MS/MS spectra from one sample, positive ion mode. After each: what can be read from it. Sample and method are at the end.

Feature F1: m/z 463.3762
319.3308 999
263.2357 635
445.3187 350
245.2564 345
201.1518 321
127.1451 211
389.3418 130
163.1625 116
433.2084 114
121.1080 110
Tentative composition C29H51O4+. Retention time: 23.9 min.

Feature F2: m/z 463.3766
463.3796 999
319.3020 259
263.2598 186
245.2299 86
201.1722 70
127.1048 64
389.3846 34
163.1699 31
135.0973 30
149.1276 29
The ion is C29H51O4+. A better scan would help confirm this. Retention time: 25.5 min.

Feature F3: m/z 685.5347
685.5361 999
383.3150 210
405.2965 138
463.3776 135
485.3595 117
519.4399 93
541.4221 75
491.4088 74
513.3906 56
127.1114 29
Tentative composition C41H74NaO6+. Retention time: 23.8 min.
Peaks:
  127.1114: C8H15O+
  383.3150: C23H43O4+
  405.2965: C23H42NaO4+
  463.3776: C29H51O4+
  485.3595: C29H50NaO4+
  491.4088: C31H55O4+
  513.3906: C31H54NaO4+
  519.4399: C33H59O4+
  541.4221: C33H58NaO4+
  685.5361: precursor

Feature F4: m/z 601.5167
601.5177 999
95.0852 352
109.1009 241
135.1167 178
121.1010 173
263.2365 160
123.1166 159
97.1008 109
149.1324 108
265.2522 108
Tentative composition C39H69O4+. Retention time: 25.5 min.
Peaks:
  95.0852: C7H11+
  97.1008: C7H13+
  109.1009: C8H13+
  121.1010: C9H13+
  123.1166: C9H15+
  135.1167: C10H15+
  149.1324: C11H17+
  263.2365: C18H31O+
  265.2522: C18H33O+
  601.5177: precursor

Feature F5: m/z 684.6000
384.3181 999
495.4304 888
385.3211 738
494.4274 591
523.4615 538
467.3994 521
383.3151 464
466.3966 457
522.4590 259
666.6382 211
No annotation. Retention time: 24.5 min.

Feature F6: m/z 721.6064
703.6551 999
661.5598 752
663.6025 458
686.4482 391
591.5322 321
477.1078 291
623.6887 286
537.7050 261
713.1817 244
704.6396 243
The ion is C43H81N2O6+. This ion alone may not settle the call. Retention time: 23.8 min.

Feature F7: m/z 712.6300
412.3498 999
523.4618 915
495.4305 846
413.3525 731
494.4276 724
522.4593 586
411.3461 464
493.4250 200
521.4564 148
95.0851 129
Fragments with one fitting formula: 95.0851 C7H11+. Retention time: 25.3 min.

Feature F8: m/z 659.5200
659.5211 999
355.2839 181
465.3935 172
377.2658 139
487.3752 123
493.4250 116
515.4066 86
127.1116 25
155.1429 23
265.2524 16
Tentative composition C39H72NaO6+. Retention time: 23.6 min.
Peaks:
  127.1116: C8H15O+
  155.1429: C10H19O+
  265.2524: C18H33O+
  355.2839: C21H39O4+
  377.2658: C21H38NaO4+
  465.3935: C29H53O4+
  487.3752: C29H52NaO4+
  493.4250: C31H57O4+
  515.4066: C31H56NaO4+
  659.5211: precursor

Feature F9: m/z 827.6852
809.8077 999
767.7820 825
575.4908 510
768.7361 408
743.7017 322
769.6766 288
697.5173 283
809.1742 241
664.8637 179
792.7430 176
The ion is C51H91N2O6+. This ion alone may not settle the call. Retention time: 25.1 min.

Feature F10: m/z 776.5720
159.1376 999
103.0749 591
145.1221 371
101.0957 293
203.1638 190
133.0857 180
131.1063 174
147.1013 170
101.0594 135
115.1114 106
Fragments with one fitting formula: 159.1376 C9H19O2+, 147.1013 C7H15O3+, 145.1221 C8H17O2+, 133.0857 C6H13O3+, 131.1063 C7H15O2+, 115.1114 C7H15O+, 103.0749 C5H11O2+, 101.0957 C6H13O+, 101.0594 C5H9O2+. Commonly read as 133.0857 (polyethylene glycol unit), though other structures fit. Retention time: 4.7 min.

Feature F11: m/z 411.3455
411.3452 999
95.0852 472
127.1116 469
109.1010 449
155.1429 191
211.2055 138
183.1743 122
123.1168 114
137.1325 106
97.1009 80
Tentative composition C25H47O4+. Retention time: 24.8 min.
Peaks:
  95.0852: C7H11+
  97.1009: C7H13+
  109.1010: C8H13+
  123.1168: C9H15+
  127.1116: C8H15O+
  137.1325: C10H17+
  155.1429: C10H19O+
  183.1743: C12H23O+
  211.2055: C14H27O+
  411.3452: precursor

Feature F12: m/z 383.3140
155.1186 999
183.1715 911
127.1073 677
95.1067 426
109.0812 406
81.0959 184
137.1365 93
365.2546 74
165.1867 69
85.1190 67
The ion is C23H43O4+. A better scan would help confirm this. Retention time: 24.5 min.

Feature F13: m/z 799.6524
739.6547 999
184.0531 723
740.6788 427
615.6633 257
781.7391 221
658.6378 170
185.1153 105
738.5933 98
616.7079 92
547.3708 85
Tentative composition C49H87N2O6+. This ion alone may not settle the call. Retention time: 24.4 min.

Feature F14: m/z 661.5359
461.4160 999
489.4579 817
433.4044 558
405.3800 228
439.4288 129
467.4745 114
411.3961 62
The ion is C39H74NaO6+. A better scan would help confirm this. Retention time: 24.4 min.

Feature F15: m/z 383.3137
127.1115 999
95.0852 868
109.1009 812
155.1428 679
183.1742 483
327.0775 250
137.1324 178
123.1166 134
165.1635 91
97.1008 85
Tentative formulas, best first: C23H43O4+ (score 0.80, explains 88%). If C23H43O4+: main product ions: 183.1742 C12H23O+, 165.1635 C12H21+, 155.1428 C10H19O+, 137.1324 C10H17+, 127.1115 C8H15O+, 123.1166 C9H15+, 109.1009 C8H13+, 97.1008 C7H13+, 95.0852 C7H11+. Retention time: 22.4 min.

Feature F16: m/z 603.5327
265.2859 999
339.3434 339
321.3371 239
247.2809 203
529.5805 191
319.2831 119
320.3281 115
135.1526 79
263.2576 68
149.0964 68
Tentative composition C39H71O4+. Retention time: 26.7 min.

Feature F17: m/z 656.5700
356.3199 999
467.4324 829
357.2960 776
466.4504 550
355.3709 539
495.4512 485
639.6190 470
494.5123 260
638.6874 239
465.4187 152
Tentative composition C39H76NO6+. The selected precursor is its M+2 isotope peak. Retention time: 23.7 min.

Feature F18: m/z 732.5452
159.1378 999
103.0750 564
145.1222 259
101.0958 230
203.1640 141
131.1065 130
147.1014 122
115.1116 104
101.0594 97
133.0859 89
Tentative composition C36H78NO13+. Likely class: Organooxygen compounds. Retention time: 4.9 min.
Peaks:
  101.0594: C5H9O2+
  101.0958: C6H13O+
  103.0750: C5H11O2+
  115.1116: C7H15O+
  131.1065: C7H15O2+
  133.0859: C6H13O3+
  145.1222: C8H17O2+
  147.1014: C7H15O3+
  159.1378: C9H19O2+
  203.1640: C11H23O3+

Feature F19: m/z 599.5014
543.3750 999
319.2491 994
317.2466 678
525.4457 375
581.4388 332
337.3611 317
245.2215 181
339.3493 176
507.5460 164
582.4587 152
Tentative composition C39H67O4+. Retention time: 24.9 min.

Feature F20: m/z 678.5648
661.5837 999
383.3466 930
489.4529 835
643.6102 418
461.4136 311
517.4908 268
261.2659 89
The ion is C41H76NO6+. A better scan would help confirm this. Some main peaks are unassigned, so the spectrum may be mixed. Retention time: 23.0 min.

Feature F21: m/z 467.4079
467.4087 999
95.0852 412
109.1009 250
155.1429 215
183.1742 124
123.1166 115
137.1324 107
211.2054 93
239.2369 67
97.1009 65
Tentative composition C29H55O4+. Likely class: Glycerolipids. Retention time: 24.4 min.
Peaks:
  95.0852: C7H11+
  97.1009: C7H13+
  109.1009: C8H13+
  123.1166: C9H15+
  137.1324: C10H17+
  155.1429: C10H19O+
  183.1742: C12H23O+
  211.2054: C14H27O+
  239.2369: C16H31O+
  467.4087: precursor

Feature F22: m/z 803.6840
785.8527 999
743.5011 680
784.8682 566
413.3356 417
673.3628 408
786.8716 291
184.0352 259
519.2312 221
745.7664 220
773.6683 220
The ion is C49H91N2O6+. This ion alone may not settle the call. Retention time: 25.6 min.

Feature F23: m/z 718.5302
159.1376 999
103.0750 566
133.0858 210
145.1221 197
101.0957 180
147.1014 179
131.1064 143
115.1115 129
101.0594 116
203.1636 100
Tentatively CCCCCCCCCCCOCCOCCOCCOCCOCCOCCOCCOCCOCCOCCOCCOCCO or a related isomer (C35H72O13, [M+NH4]+). Retention time: 4.5 min.
Peaks:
  101.0594: C5H9O2+
  101.0957: C6H13O+
  103.0750: C5H11O2+
  115.1115: C7H15O+
  131.1064: C7H15O2+
  133.0858: C6H13O3+
  145.1221: C8H17O2+
  147.1014: C7H15O3+
  159.1376: C9H19O2+
  203.1636: C11H23O3+

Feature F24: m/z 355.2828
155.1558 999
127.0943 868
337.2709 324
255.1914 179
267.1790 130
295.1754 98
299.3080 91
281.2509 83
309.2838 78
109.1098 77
The ion is C21H39O4+. A better scan would help confirm this. Retention time: 16.7 min.

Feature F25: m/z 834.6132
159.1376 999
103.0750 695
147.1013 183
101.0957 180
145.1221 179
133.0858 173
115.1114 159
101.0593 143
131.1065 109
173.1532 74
Fragments with one fitting formula: 173.1532 C10H21O2+, 159.1376 C9H19O2+, 147.1013 C7H15O3+, 145.1221 C8H17O2+, 133.0858 C6H13O3+, 131.1065 C7H15O2+, 115.1114 C7H15O+, 103.0750 C5H11O2+, 101.0957 C6H13O+, 101.0593 C5H9O2+. Commonly read as 133.0858 (polyethylene glycol unit), though other structures fit. Retention time: 5.1 min.

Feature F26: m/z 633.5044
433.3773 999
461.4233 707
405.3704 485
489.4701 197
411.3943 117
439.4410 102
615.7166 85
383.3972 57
The ion is C37H70NaO6+. A better scan would help confirm this. Retention time: 23.5 min.

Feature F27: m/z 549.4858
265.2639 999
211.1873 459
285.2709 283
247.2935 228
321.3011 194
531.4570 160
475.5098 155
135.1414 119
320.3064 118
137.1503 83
The ion is C35H65O4+. A better scan would help confirm this. Retention time: 26.0 min.

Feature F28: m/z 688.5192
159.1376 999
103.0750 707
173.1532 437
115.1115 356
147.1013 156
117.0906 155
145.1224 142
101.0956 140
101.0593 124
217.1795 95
Tentatively CCCCCCCCOCCOCCOCCOCCOCCOCCOCCOCCOCCOCCOCCOCCCC or a related isomer (C34H70O12, [M+NH4]+). Likely class: Organooxygen compounds. Retention time: 5.2 min.
Peaks:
  101.0593: C5H9O2+
  101.0956: C6H13O+
  103.0750: C5H11O2+
  115.1115: C7H15O+
  117.0906: C6H13O2+
  145.1224: C8H17O2+
  147.1013: C7H15O3+
  159.1376: C9H19O2+
  173.1532: C10H21O2+
  217.1795: C12H25O3+

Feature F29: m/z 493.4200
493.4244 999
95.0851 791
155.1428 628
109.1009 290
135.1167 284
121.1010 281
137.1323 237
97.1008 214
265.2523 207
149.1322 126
Fragments with one fitting formula: 155.1428 C10H19O+, 149.1322 C11H17+, 137.1323 C10H17+, 135.1167 C10H15+, 121.1010 C9H13+, 109.1009 C8H13+, 97.1008 C7H13+, 95.0851 C7H11+. Tentative formulas, best first: C26H57N2O6+ (score 0.13, explains 93%). Retention time: 26.2 min.

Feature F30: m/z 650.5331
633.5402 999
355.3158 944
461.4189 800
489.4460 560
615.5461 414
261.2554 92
Tentative composition C39H72NO6+. Some main peaks are unassigned, so the spectrum may be mixed. Retention time: 21.9 min.

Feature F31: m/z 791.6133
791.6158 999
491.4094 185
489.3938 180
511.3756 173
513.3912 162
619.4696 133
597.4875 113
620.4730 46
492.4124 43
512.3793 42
Tentative composition C49H84NaO6+. Retention time: 25.0 min.
Peaks:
  489.3938: C31H53O4+
  491.4094: C31H55O4+
  597.4875: C39H65O4+
  619.4696: C39H64NaO4+
  791.6158: precursor

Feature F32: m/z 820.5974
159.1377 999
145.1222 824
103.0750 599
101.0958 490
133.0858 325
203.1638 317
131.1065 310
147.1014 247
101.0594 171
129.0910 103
Fragments with one fitting formula: 159.1377 C9H19O2+, 147.1014 C7H15O3+, 145.1222 C8H17O2+, 133.0858 C6H13O3+, 131.1065 C7H15O2+, 129.0910 C7H13O2+, 103.0750 C5H11O2+, 101.0958 C6H13O+, 101.0594 C5H9O2+. Commonly read as 133.0858 (polyethylene glycol unit), though other structures fit. Retention time: 4.5 min.

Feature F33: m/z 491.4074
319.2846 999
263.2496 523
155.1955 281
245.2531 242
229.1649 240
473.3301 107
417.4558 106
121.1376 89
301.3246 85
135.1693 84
The ion is C31H55O4+. A better scan would help confirm this. Retention time: 23.8 min.

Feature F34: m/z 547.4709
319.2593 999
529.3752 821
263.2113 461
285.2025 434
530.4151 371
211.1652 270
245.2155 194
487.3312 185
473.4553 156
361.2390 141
The ion is C35H63O4+. A better scan would help confirm this. Retention time: 24.8 min.

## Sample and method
Sample origin: Homo sapiens
Acquired on: LTQ Velos ETD
Study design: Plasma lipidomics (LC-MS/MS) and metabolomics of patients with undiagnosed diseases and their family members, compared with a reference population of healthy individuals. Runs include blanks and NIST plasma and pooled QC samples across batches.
Material: blood plasma
Method: LC-MS/MS lipidomics, positive mode
Title: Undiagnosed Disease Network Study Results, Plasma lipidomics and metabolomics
